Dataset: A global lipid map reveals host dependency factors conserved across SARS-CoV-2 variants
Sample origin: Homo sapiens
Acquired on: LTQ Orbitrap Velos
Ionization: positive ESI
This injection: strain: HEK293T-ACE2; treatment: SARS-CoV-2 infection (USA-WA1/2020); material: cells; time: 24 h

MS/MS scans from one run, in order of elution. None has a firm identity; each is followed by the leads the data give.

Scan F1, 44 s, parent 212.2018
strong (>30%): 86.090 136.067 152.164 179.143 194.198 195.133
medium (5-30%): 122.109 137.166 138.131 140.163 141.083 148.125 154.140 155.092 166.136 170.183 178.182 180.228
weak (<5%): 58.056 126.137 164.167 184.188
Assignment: Best ion formula, uncertain: C13H26NO+. A better scan would help confirm this. Much of the strong signal is not assigned to this ion.

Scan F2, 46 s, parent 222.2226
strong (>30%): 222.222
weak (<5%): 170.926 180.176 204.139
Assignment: Best ion formula, uncertain: C15H28N+. A better scan would help confirm this.

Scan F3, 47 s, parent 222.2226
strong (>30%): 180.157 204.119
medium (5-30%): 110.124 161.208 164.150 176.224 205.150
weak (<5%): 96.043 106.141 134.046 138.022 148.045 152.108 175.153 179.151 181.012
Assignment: Best ion formula, uncertain: C15H28N+. A better scan would help confirm this. Much of the strong signal is not assigned to this ion.
